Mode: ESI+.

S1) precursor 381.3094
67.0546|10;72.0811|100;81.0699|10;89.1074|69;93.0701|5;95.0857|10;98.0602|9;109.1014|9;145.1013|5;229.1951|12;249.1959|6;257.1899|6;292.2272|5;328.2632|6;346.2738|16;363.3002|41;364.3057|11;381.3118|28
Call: Likely formula C22H40N2O3 ([M+H]+, ion C22H41N2O3+). Confidence 0.81. Retention time: 3.5 min.
Possible structures for C22H40N2O3 [M+H]+ (probability): CCCCCC(O)C=CC1CCC(=O)C1CCCCC(=O)NCCCCN (in silico) 0.11; something else 0.89
Assigned peaks: 381.3118 = C22H41N2O3+ (precursor); 363.3002 = C22H39N2O2+ loss of H2O; 346.2738 = C22H36NO2+ loss of H2O + NH3; 328.2632 = C22H34NO+ loss of 2 H2O + NH3; 292.2272 = C18H30NO2+ loss of C4H11NO; 249.1959 = C15H25N2O+; 145.1013 = C11H13+; 109.1014 = C8H13+; 98.0602 = C5H8NO+; 95.0857 = C7H11+; 93.0701 = C7H9+; 89.1074 = C4H13N2+; 81.0699 = C6H9+; 72.0811 = C4H10N+; 67.0546 = C5H7+

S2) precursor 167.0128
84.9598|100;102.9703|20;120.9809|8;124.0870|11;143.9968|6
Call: Reads as calcium adduct ion (CaC5H7N2O2+). Confidence 0.86. Retention time: 3.3 min.

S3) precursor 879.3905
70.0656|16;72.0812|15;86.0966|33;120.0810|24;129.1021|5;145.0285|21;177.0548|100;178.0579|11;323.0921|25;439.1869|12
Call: Fragments with one fitting formula: 120.0810 C8H10N+, 86.0966 C5H12N+, 72.0812 C4H10N+, 70.0656 C4H8N+. Commonly read as 120.0810 (phenylalanine immonium), 86.0966 (leucine or isoleucine immonium), 70.0656 (proline immonium), though other structures fit. Retention time: 3.5 min.

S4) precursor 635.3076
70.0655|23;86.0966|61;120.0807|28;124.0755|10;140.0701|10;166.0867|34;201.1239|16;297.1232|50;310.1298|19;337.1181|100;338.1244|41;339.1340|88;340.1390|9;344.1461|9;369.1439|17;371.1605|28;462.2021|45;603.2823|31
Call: Likely formula C34H42N4O8 ([M+H]+, ion C34H43N4O8+). Confidence 0.90. Retention time: 3.4 min.
Possible structures for C34H42N4O8 [M+H]+ (probability): CCC1=C(C)C(Cc2[nH]c(C3c4[nH]c(CC5NC(=O)C(C)=C5CCO)c(C)c4C(=O)C3C(=O)OC)c(CCC(=O)O)c2C)NC1=O (in silico) 0.12; something else 0.88
Assigned peaks: 603.2823 = C33H39N4O7+ loss of CH4O; 462.2021 = C26H28N3O5+; 371.1605 = C20H23N2O5+; 369.1439 = C20H21N2O5+; 344.1461 = C14H22N3O7+; 339.1340 = C19H19N2O4+; 337.1181 = C19H17N2O4+; 310.1298 = C15H20NO6+; 297.1232 = C17H17N2O3+; 201.1239 = C9H17N2O3+; 166.0867 = C9H12NO2+; 140.0701 = C7H10NO2+; 124.0755 = C7H10NO+; 120.0807 = C8H10N+; 86.0966 = C5H12N+; 70.0655 = C4H8N+

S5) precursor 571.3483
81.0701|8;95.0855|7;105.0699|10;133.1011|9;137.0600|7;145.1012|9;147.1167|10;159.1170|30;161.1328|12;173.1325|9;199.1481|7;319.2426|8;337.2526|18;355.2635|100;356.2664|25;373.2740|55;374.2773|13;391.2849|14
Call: Likely formula C30H50O10 ([M+H]+, ion C30H51O10+). Some main peaks are unassigned, so the spectrum may be mixed. Retention time: 3.5 min.

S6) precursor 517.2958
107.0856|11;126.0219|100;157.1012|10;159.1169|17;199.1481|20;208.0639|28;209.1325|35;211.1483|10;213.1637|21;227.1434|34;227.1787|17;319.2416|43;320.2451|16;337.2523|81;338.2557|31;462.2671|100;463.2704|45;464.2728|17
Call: Fragments with one fitting formula: 159.1169 C12H15+, 157.1012 C12H13+, 107.0856 C8H11+. Retention time: 3.5 min.

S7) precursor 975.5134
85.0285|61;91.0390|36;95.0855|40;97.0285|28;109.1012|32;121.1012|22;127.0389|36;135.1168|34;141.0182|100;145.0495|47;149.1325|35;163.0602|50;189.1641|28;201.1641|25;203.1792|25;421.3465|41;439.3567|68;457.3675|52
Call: Fragments with one fitting formula: 149.1325 C11H17+, 135.1168 C10H15+, 121.1012 C9H13+, 109.1012 C8H13+, 97.0285 C5H5O2+, 95.0855 C7H11+, 91.0390 C3H7O3+, 85.0285 C4H5O2+. Retention time: 3.3 min.

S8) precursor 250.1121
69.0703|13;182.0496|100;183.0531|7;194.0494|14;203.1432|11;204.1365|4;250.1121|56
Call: Tentatively N-(3-methylbut-2-enyl)-2-methylsulfanyl-7H-purin-6-amine, CSc1nc(NCC=C(C)C)c2[nH]cnc2n1 (C11H15N5S, [M+H]+). Likely class: Imidazopyrimidines. Confidence 0.67. Retention time: 3.6 min.
Possible structures for C11H15N5S [M+H]+ (probability): N-(3-methylbut-2-enyl)-2-methylsulfanyl-7H-purin-6-amine, CSc1nc(NCC=C(C)C)c2[nH]cnc2n1 0.67; something else 0.33
Assigned peaks: 250.1121 = C11H16N5S+ (precursor); 194.0494 = C7H8N5S+ loss of C4H8; 182.0496 = C6H8N5S+ loss of C5H8; 69.0703 = C5H9+

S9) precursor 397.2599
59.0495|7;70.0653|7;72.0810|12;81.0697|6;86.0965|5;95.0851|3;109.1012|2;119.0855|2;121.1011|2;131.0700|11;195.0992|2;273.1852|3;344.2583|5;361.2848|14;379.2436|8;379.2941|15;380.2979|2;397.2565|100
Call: Losses from the precursor: HCl to 361.2848. Fragments with one fitting formula: 121.1011 C9H13+, 119.0855 C9H11+, 109.1012 C8H13+, 95.0851 C7H11+, 86.0965 C5H12N+, 81.0697 C6H9+, 72.0810 C4H10N+, 70.0653 C4H8N+, 59.0495 C3H7O+. Commonly read as 86.0965 (leucine or isoleucine immonium), 70.0653 (proline immonium), though other structures fit. Retention time: 3.3 min.

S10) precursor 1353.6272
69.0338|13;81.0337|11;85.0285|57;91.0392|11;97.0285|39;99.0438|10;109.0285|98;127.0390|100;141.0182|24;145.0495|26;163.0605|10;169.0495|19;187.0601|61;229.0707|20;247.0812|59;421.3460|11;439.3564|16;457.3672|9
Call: Tentative composition C63H101O31+. Confidence 0.78. Retention time: 3.3 min.
Assigned peaks: 457.3672 = C30H49O3+; 439.3564 = C30H47O2+; 421.3460 = C30H45O+; 247.0812 = C10H15O7+; 229.0707 = C10H13O6+; 187.0601 = C8H11O5+; 169.0495 = C8H9O4+; 163.0605 = C6H11O5+; 145.0495 = C6H9O4+; 141.0182 = C6H5O4+; 127.0390 = C6H7O3+; 109.0285 = C6H5O2+; 99.0438 = C5H7O2+; 97.0285 = C5H5O2+; 91.0392 = C3H7O3+; 85.0285 = C4H5O2+; 81.0337 = C5H5O+; 69.0338 = C4H5O+

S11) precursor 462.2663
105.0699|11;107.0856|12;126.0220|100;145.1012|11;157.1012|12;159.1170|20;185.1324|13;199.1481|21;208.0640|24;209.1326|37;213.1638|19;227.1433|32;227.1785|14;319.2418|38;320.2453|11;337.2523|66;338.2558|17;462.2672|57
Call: Tentative composition C26H40NO4S+. Confidence 0.64. Retention time: 3.5 min.
Assigned peaks: 462.2672 = C26H40NO4S+ (precursor); 337.2523 = C24H33O+; 319.2418 = C24H31+; 227.1785 = C17H23+; 227.1433 = C16H19O+; 213.1638 = C16H21+; 209.1326 = C16H17+; 208.0640 = C7H14NO4S+; 199.1481 = C15H19+; 185.1324 = C14H17+; 159.1170 = C12H15+; 157.1012 = C12H13+; 145.1012 = C11H13+; 126.0220 = C2H8NO3S+; 107.0856 = C8H11+; 105.0699 = C8H9+

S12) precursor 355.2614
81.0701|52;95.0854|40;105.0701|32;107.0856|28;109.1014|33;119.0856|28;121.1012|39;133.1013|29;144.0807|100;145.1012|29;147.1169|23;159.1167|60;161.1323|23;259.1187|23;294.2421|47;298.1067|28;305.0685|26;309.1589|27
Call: Fragments with one fitting formula: 161.1323 C12H17+, 159.1167 C12H15+, 147.1169 C11H15+, 145.1012 C11H13+, 144.0807 C10H10N+, 133.1013 C10H13+, 121.1012 C9H13+, 119.0856 C9H11+, 109.1014 C8H13+, 107.0856 C8H11+, 105.0701 C8H9+, 95.0854 C7H11+, 81.0701 C6H9+. Retention time: 3.5 min.

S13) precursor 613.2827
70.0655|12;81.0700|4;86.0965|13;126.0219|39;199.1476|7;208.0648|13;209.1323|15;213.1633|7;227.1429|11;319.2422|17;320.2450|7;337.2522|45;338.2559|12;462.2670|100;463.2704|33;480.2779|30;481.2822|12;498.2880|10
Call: Tentatively 3-Sulfocholyltaurine, CC(CCC(=O)NCCS(=O)(=O)O)C1CCC2C3C(O)CC4CC(OS(=O)(=O)O)CCC4(C)C3CC(O)C12C or a related isomer (C26H45NO10S2, [M+NH4]+). Confidence 0.52. Retention time: 3.4 min.
Possible structures for C26H45NO10S2 [M+NH4]+ (probability): 3-Sulfocholyltaurine, CC(CCC(=O)NCCS(=O)(=O)O)C1CCC2C3C(O)CC4CC(OS(=O)(=O)O)CCC4(C)C3CC(O)C12C 0.28; CC(CCC(=O)NCCS(=O)(=O)O)C1CCC2C3C(OS(=O)(=O)O)CC4CC(O)CCC4(C)C3CC(O)C12C 0.14; CC(CCC(=O)NCCS(=O)(=O)O)C1CCC2C3C(O)CC4CC(O)CCC4(C)C3CC(OS(=O)(=O)O)C12C (in silico) 0.03; something else 0.55
Assigned peaks: 227.1429 = C16H19O+; 213.1633 = C16H21+; 208.0648 = C7H14NO4S+; 199.1476 = C15H19+; 126.0219 = C2H8NO3S+; 86.0965 = C5H12N+; 81.0700 = C6H9+; 70.0655 = C4H8N+

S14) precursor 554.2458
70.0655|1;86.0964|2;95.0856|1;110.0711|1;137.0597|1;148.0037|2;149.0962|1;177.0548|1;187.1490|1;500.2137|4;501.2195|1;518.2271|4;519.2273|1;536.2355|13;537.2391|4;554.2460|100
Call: Ranked ion formulas (unconfirmed): C23H40NO14+, score 0.75. If right, neutral C23H39NO14, [M+H]+. If C23H40NO14+: peaks explained: 536.2355 C23H38NO13+, 500.2137 C23H34NO11+, 187.1490 C14H19+, 177.0548 C10H9O3+, 149.0962 C10H13O+, 137.0597 C8H9O2+, 95.0856 C7H11+, 86.0964 C5H12N+, 70.0655 C4H8N+. Losses from the precursor: H2O to 536.2355, 2 H2O to 518.2271, 3 H2O to 500.2137. Retention time: 3.5 min.

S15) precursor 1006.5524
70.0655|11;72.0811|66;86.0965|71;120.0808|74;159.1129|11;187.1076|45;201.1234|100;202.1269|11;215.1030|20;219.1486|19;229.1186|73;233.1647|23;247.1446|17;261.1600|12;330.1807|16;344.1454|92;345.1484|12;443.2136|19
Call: Tentative composition C49H82NO20+. The selected precursor is its M+2 isotope peak. Retention time: 3.6 min.

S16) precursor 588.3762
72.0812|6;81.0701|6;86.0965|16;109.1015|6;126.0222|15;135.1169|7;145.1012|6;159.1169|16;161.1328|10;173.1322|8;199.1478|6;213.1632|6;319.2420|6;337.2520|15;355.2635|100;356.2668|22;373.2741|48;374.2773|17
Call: Likely formula C30H50O10 ([M+NH4]+, ion C30H54NO10+). Some main peaks are unassigned, so the spectrum may be mixed. Retention time: 3.4 min.

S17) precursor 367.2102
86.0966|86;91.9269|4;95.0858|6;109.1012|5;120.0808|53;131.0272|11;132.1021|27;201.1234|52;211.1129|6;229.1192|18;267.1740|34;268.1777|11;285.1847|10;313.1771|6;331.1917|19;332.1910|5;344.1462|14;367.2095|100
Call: Fragments with one fitting formula: 132.1021 C6H14NO2+, 120.0808 C8H10N+, 109.1012 C8H13+, 95.0858 C7H11+, 86.0966 C5H12N+. Commonly read as 120.0808 (phenylalanine immonium), 86.0966 (leucine or isoleucine immonium), though other structures fit. Retention time: 3.4 min.

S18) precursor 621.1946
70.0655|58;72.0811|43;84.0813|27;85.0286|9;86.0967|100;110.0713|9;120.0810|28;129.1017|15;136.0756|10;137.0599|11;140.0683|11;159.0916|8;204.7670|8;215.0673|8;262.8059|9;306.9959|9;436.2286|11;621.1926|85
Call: Fragments with one fitting formula: 159.0916 C10H11N2+, 120.0810 C8H10N+, 110.0713 C5H8N3+, 86.0967 C5H12N+, 85.0286 C4H5O2+, 84.0813 C5H10N+, 72.0811 C4H10N+, 70.0655 C4H8N+. Commonly read as 120.0810 (phenylalanine immonium), 86.0967 (leucine or isoleucine immonium), 84.0813 (lysine or pipecolate immonium), though other structures fit. Retention time: 3.4 min.

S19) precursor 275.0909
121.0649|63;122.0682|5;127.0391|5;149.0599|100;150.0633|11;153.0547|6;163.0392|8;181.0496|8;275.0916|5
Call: Tentatively 5'-Hydroxy-O-desmethylangolensin, CC(C(=O)c1cc(O)c(O)cc1O)c1ccc(O)cc1 or a related isomer (C15H14O5, [M+H]+). Confidence 0.51. Retention time: 3.5 min.
Possible structures for C15H14O5 [M+H]+ (probability): 6'-Hydroxy-O-desmethylangolensin, CC(C(=O)c1c(O)cc(O)cc1O)c1ccc(O)cc1 0.27; 3'-Hydroxy-O-desmethylangolensin, CC(C(=O)c1ccc(O)c(O)c1O)c1ccc(O)cc1 0.17; 5'-Hydroxy-O-desmethylangolensin, CC(C(=O)c1cc(O)c(O)cc1O)c1ccc(O)cc1 0.14; 2,5-dihydroxy-4-[1-(4-hydroxyphenyl)ethyl]benzoic acid, CC(c1ccc(O)cc1)c1cc(O)c(C(=O)O)cc1O 0.04; something else 0.38
Assigned peaks: 275.0916 = C15H15O5+ (precursor); 181.0496 = C9H9O4+ loss of C6H6O; 163.0392 = C9H7O3+; 153.0547 = C8H9O3+; 149.0599 = C9H9O2+; 127.0391 = C6H7O3+; 121.0649 = C8H9O+

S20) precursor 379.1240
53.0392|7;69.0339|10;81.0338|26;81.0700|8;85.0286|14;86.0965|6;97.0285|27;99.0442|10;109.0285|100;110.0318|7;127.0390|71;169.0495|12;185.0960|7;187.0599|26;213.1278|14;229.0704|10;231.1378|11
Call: Likely formula C15H22O11 ([M+H]+, ion C15H23O11+). Confidence 0.84. Retention time: 3.4 min.
Assigned peaks: 229.0704 = C10H13O6+; 187.0599 = C8H11O5+; 185.0960 = C13H13O+; 169.0495 = C8H9O4+; 127.0390 = C6H7O3+; 109.0285 = C6H5O2+; 99.0442 = C5H7O2+; 97.0285 = C5H5O2+; 85.0286 = C4H5O2+; 81.0700 = C6H9+; 81.0338 = C5H5O+; 69.0339 = C4H5O+; 53.0392 = C4H5+

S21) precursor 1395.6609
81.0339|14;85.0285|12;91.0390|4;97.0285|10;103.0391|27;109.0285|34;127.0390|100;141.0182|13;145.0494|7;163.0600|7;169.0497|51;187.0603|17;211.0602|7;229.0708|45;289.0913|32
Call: Fragments with one fitting formula: 127.0390 C6H7O3+, 109.0285 C6H5O2+, 103.0391 C4H7O3+, 97.0285 C5H5O2+, 85.0285 C4H5O2+, 81.0339 C5H5O+. Retention time: 3.6 min.

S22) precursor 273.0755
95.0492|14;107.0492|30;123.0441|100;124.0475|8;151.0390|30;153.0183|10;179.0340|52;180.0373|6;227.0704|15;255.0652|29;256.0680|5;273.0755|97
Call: Tentatively BIDD:ER0071, O=C1c2c(O)cc(O)cc2OCC1c1ccc(O)cc1 (C15H12O5, [M+H]+). Likely class: Isoflavonoids. Confidence 0.53. Retention time: 3.4 min.
Possible structures for C15H12O5 [M+H]+ (probability): BIDD:ER0071, O=C1c2c(O)cc(O)cc2OCC1c1ccc(O)cc1 0.53; 6-Hydroxydihydrodaidzein, O=C1c2cc(O)c(O)cc2OCC1c1ccc(O)cc1 0.18; 8-Hydroxydihydrodaidzein, O=C1c2ccc(O)c(O)c2OCC1c1ccc(O)cc1 0.05; 7,8-dihydroxy-3-(4-hydroxyphenyl)-3,4-dihydrochromen-2-one, O=C1Oc2c(ccc(O)c2O)CC1c1ccc(O)cc1 0.04; something else 0.20
Assigned peaks: 273.0755 = C15H13O5+ (precursor); 255.0652 = C15H11O4+ loss of H2O; 227.0704 = C14H11O3+ loss of CH2O2; 179.0340 = C9H7O4+ loss of C6H6O; 153.0183 = C7H5O4+; 151.0390 = C8H7O3+; 123.0441 = C7H7O2+; 107.0492 = C7H7O+; 95.0492 = C6H7O+

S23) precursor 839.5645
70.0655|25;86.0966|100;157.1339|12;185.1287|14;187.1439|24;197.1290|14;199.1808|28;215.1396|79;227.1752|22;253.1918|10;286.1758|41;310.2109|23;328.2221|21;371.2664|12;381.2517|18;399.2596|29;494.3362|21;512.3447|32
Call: Tentative composition C41H75N8O10+. Confidence 0.52. Retention time: 3.4 min.
Assigned peaks: 328.2221 = C16H30N3O4+; 286.1758 = C13H24N3O4+; 253.1918 = C14H25N2O2+; 227.1752 = C12H23N2O2+; 215.1396 = C10H19N2O3+; 199.1808 = C11H23N2O+; 197.1290 = C10H17N2O2+; 187.1439 = C9H19N2O2+; 185.1287 = C9H17N2O2+; 157.1339 = C8H17N2O+; 86.0966 = C5H12N+; 70.0655 = C4H8N+

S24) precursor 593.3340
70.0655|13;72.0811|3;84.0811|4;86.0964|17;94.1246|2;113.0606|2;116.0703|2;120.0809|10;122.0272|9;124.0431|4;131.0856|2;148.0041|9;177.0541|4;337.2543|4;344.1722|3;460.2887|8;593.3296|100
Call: Fragments with one fitting formula: 131.0856 C10H11+, 120.0809 C8H10N+, 116.0703 C5H10NO2+, 113.0606 C6H9O2+, 86.0964 C5H12N+, 84.0811 C5H10N+, 72.0811 C4H10N+, 70.0655 C4H8N+. Commonly read as 120.0809 (phenylalanine immonium), 86.0964 (leucine or isoleucine immonium), 84.0811 (lysine or pipecolate immonium), though other structures fit. Retention time: 3.5 min.

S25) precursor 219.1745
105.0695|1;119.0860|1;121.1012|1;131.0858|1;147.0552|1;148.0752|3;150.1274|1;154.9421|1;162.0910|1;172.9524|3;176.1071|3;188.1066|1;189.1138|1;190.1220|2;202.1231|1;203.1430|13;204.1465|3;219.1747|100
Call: Ion formula C15H23O+; adduct and structure open. Retention time: 3.5 min.

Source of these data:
Organism: Mus musculus
MS platform: Q Exactive
Preparation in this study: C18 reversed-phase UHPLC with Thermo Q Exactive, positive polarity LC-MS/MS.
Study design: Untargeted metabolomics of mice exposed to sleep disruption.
Strain: C57BL/6N
Method: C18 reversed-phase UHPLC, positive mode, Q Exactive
Treatment: sleep disruption (group not specified)
Project: ONR MouseStudy
Keywords: Sleep disruption
